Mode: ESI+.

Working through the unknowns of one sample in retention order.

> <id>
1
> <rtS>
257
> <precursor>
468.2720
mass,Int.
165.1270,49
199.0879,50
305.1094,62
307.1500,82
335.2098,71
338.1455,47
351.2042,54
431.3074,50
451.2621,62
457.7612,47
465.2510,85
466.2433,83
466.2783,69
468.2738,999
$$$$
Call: Best ion formula, uncertain: C26H39NNaO5+. Another ion of the same compound would help confirm this.

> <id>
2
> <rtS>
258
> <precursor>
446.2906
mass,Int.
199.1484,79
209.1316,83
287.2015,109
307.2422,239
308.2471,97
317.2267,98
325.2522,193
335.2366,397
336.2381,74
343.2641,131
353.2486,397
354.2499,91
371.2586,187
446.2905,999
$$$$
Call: Losses from the precursor: C2H5NO2 to 371.2586. Best ion formula, uncertain: C26H40NO5+. (p = 0.76)

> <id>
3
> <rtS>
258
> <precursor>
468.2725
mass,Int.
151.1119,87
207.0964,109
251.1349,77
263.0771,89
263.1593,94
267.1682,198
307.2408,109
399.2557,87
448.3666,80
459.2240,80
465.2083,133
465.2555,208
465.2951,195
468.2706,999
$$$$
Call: Best ion formula, uncertain: C26H39NNaO5+. Another ion of the same compound would help confirm this.

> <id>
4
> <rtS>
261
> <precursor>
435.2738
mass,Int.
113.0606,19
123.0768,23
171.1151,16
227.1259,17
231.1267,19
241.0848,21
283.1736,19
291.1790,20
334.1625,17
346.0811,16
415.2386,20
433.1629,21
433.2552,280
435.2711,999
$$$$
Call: Best ion formula, uncertain: C23H40NaO6+. This scan alone may not settle the call.

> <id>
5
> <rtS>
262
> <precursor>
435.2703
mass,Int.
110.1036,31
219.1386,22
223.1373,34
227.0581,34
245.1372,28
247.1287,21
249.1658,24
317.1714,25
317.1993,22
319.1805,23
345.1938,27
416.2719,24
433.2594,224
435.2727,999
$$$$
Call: Best ion formula, uncertain: C23H40NaO6+. This scan alone may not settle the call.

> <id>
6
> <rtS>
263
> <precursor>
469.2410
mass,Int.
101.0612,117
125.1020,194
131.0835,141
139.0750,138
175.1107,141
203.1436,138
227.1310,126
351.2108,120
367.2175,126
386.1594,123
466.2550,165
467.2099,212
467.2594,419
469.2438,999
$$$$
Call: Best ion formula, uncertain: C23H34N4NaO5+. Another ion of the same compound would help confirm this.

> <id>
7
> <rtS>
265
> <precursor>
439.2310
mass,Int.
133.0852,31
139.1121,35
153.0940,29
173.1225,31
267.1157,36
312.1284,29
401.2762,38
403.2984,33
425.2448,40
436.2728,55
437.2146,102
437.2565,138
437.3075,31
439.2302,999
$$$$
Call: By mass alone: 139.1121 C9H15O+.

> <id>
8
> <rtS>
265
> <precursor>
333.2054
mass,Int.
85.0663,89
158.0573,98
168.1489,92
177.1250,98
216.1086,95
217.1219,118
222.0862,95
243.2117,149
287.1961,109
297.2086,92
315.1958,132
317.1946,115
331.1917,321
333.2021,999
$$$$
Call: By mass alone: 168.1489 C9H18N3+.

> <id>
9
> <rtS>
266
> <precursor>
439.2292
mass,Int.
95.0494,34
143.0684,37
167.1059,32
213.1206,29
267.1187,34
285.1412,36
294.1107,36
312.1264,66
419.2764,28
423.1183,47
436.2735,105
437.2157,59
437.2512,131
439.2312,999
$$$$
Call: By mass alone: 95.0494 C6H7O+.

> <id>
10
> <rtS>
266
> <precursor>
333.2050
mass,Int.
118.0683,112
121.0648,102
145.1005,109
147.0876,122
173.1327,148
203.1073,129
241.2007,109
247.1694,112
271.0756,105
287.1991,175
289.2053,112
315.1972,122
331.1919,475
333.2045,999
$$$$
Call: Losses from the precursor: CH2O2 to 287.1991. Composition C20H29O4+; not identified further. This scan alone may not settle the call.

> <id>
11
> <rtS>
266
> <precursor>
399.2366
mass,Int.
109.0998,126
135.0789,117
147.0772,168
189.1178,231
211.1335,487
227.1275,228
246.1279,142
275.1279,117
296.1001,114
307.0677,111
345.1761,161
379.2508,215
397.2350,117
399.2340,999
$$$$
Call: Unknown.

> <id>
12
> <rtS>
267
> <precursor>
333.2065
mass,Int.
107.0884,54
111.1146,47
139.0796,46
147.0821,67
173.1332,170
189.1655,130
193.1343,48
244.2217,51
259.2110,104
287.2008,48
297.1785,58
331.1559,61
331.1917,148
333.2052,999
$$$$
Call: Losses from the precursor: CH2O2 to 287.2008. Best ion formula, uncertain: C20H29O4+.

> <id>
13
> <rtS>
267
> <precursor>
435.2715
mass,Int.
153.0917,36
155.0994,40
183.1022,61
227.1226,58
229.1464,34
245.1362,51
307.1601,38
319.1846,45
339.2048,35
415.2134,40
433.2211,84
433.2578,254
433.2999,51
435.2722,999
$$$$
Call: Best ion formula, uncertain: C23H40NaO6+. This scan alone may not settle the call.

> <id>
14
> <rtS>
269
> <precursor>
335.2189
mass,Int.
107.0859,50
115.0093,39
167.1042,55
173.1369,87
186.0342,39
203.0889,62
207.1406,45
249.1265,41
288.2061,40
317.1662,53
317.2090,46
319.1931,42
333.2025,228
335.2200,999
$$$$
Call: Losses from the precursor: H2O to 317.2090. Best ion formula, uncertain: C18H32NaO4+.

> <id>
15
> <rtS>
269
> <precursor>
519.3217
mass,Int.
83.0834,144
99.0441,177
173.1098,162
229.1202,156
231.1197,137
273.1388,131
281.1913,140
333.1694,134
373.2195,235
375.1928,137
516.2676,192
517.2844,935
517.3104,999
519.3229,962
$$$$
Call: By mass alone: 99.0441 C5H7O2+.

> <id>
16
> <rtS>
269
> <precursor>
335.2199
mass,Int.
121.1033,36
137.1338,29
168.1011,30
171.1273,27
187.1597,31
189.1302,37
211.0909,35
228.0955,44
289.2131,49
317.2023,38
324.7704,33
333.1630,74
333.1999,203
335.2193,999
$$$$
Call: Losses from the precursor: CH2O2 to 289.2131. Best ion formula, uncertain: C18H32NaO4+. This scan alone may not settle the call.

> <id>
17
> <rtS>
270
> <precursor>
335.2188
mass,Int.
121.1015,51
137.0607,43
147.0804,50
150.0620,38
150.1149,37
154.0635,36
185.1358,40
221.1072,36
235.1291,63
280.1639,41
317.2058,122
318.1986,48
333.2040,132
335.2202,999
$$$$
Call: Best ion formula, uncertain: C18H32NaO4+.

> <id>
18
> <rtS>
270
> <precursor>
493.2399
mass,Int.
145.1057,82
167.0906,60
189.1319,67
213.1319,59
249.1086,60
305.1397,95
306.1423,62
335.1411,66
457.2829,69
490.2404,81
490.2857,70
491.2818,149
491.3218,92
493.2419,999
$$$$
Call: Best ion formula, uncertain: C24H38NaO9+. Another ion of the same compound would help confirm this.

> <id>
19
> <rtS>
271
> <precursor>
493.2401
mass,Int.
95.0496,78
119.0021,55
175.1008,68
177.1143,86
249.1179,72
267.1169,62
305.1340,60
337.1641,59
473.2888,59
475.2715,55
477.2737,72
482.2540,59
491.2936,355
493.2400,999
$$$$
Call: Best ion formula, uncertain: C24H38NaO9+. Another ion of the same compound would help confirm this.

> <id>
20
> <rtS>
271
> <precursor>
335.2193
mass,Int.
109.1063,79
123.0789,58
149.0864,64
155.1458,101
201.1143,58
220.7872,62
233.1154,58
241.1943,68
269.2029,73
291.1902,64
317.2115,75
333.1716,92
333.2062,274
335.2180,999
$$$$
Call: Best ion formula, uncertain: C18H32NaO4+. This scan alone may not settle the call.

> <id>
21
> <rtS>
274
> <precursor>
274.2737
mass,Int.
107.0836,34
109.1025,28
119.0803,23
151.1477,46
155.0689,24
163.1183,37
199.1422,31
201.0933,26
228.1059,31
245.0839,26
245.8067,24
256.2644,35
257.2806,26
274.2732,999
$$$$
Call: Best ion formula, uncertain: C16H36NO2+.

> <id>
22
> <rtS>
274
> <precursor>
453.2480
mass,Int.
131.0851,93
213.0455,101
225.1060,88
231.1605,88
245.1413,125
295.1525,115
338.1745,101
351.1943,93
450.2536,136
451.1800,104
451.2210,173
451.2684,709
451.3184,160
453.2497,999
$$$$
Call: Best ion formula, uncertain: C24H37O8+. Another ion of the same compound would help confirm this. Some main peaks are unassigned, so the spectrum may be mixed.

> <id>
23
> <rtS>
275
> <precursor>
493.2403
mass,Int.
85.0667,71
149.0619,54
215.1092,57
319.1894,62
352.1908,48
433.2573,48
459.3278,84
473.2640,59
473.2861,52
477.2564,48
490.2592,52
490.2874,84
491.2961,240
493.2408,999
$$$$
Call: Best ion formula, uncertain: C24H38NaO9+. Another ion of the same compound would help confirm this.

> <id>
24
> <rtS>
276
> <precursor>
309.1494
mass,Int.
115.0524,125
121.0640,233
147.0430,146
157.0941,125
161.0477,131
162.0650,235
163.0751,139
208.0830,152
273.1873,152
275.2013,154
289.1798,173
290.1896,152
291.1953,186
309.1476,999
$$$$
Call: Best ion formula, uncertain: C20H21O3+. This scan alone may not settle the call. Some main peaks are unassigned, so the spectrum may be mixed.

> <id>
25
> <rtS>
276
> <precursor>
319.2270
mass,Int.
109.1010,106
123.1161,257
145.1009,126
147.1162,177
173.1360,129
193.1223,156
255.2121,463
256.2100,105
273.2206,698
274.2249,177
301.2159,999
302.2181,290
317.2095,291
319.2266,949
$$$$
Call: Losses from the precursor: H2O to 301.2159, CH2O2 to 273.2206. Ion C20H31O3+, likely [M+H]+ of C20H30O3; structure open. (p = 0.81).
Structure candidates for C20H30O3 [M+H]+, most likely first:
Steviol, C=C1CC23CCC4C(C)(C(=O)O)CCCC4(C)C2CCC1(O)C3 0.18
12-Hydroxyabietic acid, CC(C)C1=CC2=CCC3C(C)(C(=O)O)CCCC3(C)C2CC1O 0.04
C=CC1(C)C=C2CCC3C(C)(C(=O)O)CCCC3(C)C2CC1O 0.04
none of these 0.74

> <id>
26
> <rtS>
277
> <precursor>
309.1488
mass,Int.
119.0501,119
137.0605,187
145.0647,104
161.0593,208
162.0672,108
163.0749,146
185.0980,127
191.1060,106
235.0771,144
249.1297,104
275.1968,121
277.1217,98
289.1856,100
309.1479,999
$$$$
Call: Losses from the precursor: CH4O to 277.1217. Best ion formula, uncertain: C20H21O3+.

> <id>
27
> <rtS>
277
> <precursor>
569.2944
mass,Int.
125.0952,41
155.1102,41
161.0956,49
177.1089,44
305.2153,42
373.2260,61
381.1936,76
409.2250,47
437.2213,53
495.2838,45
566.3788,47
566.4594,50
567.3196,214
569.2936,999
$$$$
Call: Unknown.

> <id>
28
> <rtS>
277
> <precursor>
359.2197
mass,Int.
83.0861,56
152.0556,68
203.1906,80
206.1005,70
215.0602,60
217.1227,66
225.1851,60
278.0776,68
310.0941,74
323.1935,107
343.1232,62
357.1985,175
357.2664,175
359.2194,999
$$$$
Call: Best ion formula, uncertain: C20H32NaO4+. This scan alone may not settle the call.

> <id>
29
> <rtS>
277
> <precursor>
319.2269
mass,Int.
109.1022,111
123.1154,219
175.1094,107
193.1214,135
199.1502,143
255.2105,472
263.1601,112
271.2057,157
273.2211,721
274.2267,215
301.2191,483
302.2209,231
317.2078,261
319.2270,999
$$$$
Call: Losses from the precursor: CH2O2 to 273.2211, CH2O2 + H2O to 255.2105. Composition C20H31O3+; not identified further. This scan alone may not settle the call.
